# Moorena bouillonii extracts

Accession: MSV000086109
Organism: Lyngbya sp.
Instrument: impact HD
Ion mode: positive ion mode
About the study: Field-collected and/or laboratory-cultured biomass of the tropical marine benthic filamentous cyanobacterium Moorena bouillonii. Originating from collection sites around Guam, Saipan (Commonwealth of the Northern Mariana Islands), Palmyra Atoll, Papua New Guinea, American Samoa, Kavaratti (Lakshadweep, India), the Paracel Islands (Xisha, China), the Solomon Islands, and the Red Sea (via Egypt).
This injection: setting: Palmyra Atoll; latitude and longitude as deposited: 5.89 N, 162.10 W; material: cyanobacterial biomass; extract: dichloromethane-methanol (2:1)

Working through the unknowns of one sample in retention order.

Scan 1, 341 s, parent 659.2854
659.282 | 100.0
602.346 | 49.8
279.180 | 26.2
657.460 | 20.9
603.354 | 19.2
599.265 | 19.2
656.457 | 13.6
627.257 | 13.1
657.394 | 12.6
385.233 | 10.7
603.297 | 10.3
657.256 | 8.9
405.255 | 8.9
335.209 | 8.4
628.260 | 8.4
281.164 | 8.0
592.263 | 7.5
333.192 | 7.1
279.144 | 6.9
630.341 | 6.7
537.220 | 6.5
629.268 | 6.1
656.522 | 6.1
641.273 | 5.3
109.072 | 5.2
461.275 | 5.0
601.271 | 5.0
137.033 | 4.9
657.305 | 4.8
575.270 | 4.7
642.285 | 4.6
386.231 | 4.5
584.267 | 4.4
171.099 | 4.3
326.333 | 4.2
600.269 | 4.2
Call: Tentative composition C36H44NaO10+. This scan alone may not settle the call.

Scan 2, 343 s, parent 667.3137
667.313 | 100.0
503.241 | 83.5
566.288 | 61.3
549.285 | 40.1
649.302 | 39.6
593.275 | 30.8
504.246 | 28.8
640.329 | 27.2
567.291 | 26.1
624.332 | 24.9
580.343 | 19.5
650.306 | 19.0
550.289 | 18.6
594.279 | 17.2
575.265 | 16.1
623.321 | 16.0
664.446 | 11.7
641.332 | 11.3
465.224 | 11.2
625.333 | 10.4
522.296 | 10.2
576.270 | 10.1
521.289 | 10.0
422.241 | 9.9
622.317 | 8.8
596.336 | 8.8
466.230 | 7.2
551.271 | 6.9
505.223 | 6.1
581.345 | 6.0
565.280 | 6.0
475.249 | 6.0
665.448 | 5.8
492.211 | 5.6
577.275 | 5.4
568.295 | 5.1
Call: C38H43N4O7+; most likely C38H42N4O7 as [M+H]+. No structure assigned.

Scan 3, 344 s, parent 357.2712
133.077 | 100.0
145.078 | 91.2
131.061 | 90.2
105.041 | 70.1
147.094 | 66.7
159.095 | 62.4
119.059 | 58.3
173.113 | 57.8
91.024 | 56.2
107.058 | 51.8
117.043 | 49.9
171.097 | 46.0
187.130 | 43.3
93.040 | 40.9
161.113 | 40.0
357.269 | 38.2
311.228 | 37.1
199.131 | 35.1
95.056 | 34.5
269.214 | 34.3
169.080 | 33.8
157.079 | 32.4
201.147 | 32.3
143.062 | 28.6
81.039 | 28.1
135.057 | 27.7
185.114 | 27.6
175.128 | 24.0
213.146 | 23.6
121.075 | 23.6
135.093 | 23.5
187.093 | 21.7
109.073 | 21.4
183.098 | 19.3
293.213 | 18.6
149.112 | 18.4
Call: Neutral losses: C2H6O to 311.228. Low-mass fragments fit 131.061 C8H7N2+, 121.075 C7H9N2+. No confident formula. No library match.

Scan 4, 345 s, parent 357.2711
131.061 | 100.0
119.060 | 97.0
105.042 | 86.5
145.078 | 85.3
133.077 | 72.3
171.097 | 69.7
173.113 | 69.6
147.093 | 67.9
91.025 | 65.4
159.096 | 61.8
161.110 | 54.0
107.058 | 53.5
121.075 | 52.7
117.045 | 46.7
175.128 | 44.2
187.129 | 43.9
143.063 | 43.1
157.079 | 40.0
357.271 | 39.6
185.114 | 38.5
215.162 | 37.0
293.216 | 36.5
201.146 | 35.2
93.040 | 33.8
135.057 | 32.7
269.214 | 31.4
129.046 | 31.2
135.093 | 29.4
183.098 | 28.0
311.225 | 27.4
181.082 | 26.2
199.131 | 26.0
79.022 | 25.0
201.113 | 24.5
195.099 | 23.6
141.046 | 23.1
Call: Low-mass fragments fit 119.060 C7H7N2+, 117.045 C7H5N2+. No confident formula. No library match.

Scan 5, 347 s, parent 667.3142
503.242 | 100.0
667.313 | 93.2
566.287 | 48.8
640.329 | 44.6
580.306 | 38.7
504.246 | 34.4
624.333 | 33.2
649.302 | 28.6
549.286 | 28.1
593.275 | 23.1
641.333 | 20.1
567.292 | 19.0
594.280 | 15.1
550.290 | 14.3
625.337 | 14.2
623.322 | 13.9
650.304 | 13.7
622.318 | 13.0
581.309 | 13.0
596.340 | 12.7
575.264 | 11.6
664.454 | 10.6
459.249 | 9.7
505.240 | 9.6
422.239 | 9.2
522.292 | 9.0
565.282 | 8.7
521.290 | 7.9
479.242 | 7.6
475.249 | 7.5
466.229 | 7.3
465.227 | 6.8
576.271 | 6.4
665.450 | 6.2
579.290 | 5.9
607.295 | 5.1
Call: C38H43N4O7+; most likely C38H42N4O7 as [M+H]+. No structure assigned.

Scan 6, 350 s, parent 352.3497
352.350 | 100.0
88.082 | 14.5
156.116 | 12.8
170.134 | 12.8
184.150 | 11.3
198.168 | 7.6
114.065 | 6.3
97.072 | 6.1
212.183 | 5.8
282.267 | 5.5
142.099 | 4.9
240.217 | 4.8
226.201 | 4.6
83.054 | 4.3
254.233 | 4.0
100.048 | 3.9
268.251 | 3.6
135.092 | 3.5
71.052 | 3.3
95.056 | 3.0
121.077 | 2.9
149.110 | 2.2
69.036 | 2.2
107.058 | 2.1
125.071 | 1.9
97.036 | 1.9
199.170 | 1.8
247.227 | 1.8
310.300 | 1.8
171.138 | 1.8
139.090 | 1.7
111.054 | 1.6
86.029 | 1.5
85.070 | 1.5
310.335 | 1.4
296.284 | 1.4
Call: Low-mass fragments fit 135.092 C8H11N2+, 125.071 C6H9N2O+, 121.077 C7H9N2+. No confident formula. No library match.

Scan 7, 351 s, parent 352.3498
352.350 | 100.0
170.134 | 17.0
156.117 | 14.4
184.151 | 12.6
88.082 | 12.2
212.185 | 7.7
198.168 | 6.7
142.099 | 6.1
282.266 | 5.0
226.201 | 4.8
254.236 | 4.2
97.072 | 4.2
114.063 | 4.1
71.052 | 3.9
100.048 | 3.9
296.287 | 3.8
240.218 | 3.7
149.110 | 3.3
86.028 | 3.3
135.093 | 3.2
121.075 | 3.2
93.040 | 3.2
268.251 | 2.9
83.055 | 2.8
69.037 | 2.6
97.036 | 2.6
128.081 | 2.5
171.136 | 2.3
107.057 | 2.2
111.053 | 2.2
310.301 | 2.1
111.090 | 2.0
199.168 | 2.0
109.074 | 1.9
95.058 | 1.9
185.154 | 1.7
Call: Neutral losses: C3H6 to 310.301, C4H8 to 296.287. No confident formula. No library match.

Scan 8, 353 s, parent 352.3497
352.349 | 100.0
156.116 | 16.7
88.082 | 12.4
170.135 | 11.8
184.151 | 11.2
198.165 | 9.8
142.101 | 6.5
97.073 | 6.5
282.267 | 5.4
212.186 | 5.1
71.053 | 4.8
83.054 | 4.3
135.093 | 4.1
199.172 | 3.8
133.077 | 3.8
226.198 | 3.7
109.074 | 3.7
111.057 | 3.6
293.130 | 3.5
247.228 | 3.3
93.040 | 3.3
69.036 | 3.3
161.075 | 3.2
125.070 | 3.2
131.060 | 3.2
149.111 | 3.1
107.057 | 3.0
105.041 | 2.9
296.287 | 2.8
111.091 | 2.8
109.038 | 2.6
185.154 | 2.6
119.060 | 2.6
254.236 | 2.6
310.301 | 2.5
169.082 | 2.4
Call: Neutral losses: C4H8 to 296.287. Low-mass fragments fit 119.060 C7H7N2+, 111.091 C6H11N2+. No confident formula. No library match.

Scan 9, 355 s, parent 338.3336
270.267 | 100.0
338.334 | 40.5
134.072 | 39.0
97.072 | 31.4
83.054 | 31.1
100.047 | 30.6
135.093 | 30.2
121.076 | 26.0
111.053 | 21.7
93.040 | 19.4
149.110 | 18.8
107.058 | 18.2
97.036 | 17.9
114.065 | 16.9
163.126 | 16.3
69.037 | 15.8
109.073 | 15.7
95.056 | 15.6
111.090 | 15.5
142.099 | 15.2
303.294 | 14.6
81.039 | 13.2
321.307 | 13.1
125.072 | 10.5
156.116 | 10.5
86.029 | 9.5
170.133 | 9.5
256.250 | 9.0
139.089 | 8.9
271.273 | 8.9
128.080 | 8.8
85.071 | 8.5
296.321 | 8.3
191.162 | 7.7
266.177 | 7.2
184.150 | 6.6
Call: Neutral losses: NH3 to 321.307. Low-mass fragments fit 125.072 C6H9N2O+, 121.076 C7H9N2+. No confident formula. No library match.

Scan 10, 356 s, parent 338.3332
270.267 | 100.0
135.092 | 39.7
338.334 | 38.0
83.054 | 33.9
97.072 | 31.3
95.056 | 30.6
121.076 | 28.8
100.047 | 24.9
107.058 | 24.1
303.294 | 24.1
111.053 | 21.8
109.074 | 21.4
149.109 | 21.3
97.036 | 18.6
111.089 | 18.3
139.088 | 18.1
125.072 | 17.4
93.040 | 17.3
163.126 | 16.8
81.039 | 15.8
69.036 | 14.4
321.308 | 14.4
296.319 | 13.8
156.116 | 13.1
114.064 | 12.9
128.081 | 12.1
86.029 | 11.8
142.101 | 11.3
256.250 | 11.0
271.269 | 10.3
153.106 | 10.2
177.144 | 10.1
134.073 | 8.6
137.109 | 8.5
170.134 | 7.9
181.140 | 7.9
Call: Neutral losses: H2O + NH3 to 303.294. Low-mass fragments fit 135.092 C8H11N2+, 128.081 C5H10N3O+, 125.072 C6H9N2O+, 121.076 C7H9N2+. No confident formula. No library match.

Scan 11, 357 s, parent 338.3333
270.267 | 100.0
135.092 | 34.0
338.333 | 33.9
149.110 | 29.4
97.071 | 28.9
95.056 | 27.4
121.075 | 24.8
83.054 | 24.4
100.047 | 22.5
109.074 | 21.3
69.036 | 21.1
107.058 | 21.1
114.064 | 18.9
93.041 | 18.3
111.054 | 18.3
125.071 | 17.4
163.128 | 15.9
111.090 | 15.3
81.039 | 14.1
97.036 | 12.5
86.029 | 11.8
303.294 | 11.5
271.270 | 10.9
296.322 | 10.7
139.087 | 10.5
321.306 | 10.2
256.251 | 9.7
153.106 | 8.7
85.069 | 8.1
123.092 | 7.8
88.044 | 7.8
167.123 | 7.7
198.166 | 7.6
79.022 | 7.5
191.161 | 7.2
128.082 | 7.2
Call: Neutral losses: NH3 to 321.306, C2H2O to 296.322. Low-mass fragments fit 128.082 C5H10N3O+, 125.071 C6H9N2O+, 123.092 C7H11N2+. No confident formula. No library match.

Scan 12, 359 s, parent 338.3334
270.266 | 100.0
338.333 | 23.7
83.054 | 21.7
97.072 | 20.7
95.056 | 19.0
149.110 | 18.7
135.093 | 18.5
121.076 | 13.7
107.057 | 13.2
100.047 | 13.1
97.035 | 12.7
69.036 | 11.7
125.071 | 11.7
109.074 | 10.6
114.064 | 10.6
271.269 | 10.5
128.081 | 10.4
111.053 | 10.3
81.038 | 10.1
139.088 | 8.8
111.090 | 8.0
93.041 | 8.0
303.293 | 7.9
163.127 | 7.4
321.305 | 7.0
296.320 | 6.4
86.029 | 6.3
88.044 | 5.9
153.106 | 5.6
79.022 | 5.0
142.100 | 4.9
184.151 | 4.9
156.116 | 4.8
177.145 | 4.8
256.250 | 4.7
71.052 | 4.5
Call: Low-mass fragments fit 128.081 C5H10N3O+, 125.071 C6H9N2O+, 121.076 C7H9N2+. No confident formula. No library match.

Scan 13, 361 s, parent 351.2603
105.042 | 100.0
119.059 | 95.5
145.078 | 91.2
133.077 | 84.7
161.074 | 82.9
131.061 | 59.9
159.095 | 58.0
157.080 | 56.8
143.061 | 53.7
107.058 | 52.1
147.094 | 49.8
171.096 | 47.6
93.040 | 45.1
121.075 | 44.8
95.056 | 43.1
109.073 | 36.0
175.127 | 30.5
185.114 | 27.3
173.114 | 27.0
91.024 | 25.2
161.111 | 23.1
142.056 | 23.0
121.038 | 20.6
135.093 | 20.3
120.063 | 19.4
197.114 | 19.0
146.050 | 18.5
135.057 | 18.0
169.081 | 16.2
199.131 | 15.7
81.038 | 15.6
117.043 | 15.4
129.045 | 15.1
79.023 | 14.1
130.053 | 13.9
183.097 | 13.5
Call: Low-mass fragments fit 143.061 C9H7N2+, 129.045 C8H5N2+. No confident formula. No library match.

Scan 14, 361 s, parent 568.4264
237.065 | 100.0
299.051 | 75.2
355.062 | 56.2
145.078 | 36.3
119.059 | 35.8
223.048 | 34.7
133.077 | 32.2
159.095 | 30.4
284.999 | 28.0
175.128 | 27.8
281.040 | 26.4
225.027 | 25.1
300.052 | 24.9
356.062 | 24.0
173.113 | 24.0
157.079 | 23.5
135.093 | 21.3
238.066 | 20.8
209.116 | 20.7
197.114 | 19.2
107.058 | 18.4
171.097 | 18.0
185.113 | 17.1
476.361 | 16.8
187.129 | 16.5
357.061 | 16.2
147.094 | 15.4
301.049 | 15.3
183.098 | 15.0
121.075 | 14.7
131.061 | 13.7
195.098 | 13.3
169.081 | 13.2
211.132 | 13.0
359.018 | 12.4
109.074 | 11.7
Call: Low-mass fragments fit 133.077 C8H9N2+, 121.075 C7H9N2+. No confident formula. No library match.

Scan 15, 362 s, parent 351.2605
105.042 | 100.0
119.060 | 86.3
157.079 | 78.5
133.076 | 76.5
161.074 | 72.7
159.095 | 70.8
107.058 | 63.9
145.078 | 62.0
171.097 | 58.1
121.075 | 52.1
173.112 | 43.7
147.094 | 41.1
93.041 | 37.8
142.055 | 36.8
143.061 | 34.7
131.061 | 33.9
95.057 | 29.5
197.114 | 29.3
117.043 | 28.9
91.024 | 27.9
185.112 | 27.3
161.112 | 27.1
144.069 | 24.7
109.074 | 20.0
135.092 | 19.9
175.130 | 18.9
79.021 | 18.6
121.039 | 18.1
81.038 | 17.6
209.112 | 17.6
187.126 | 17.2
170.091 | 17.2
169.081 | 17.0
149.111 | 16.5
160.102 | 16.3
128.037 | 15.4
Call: Low-mass fragments fit 143.061 C9H7N2+, 135.092 C8H11N2+, 133.076 C8H9N2+, 131.061 C8H7N2+, 119.060 C7H7N2+. No confident formula. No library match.

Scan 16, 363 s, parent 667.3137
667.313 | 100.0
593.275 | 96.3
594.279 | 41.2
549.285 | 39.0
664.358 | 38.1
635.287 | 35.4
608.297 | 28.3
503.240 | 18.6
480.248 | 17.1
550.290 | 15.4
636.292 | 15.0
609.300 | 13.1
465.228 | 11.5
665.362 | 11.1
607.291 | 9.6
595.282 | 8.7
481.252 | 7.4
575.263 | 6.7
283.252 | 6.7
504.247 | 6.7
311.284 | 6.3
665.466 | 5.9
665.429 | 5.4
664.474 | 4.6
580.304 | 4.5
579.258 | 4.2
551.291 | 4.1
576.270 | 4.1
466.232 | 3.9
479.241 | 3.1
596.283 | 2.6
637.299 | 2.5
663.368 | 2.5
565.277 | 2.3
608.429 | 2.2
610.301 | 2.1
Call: C38H43N4O7+; most likely C38H42N4O7 as [M+H]+. No structure assigned. (p = 0.84).
Peak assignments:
- m/z 480.248 C27H34N3O5+
- m/z 503.240 C29H33N3O5+•
- m/z 576.270 C32H38N3O7+
- m/z 579.258 C34H35N4O5+
- m/z 593.275 C35H37N4O5+
- m/z 607.291 C36H39N4O5+
- m/z 608.297 C36H40N4O5+•
- m/z 635.287 C37H39N4O6+
- m/z 667.313 C38H43N4O7+ (precursor)
Ranked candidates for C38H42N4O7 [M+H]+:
- COC(=O)CCC1=C(C)c2cc3[nH]c(cc4nc(cc5[nH]c(cc1n2)c(C)c5CCC(=O)OC)C(CCC(=O)OC)=C4C)c(C)c3C(C)=O: 0.23
- C=Cc1c2[nH]c(c1C)C=C1N=C(C(=C(O)C(=O)OC)C3=NC(=CC4=NC(=C2)C(C)=C4CC)C(C)=C3C(=O)OC)C(CCC(=O)OCC)C1C: 0.05
- CCC1=C(C)C2=NC1=CC1=C(C)C3=C(O)C(C)(C(=O)OC)C(=C4NC(=CC5=NC(=C2)C(CC(=O)OC)=C5C)C(C)C4CCC(=O)OC)C3=N1: 0.04
- something else: 0.68
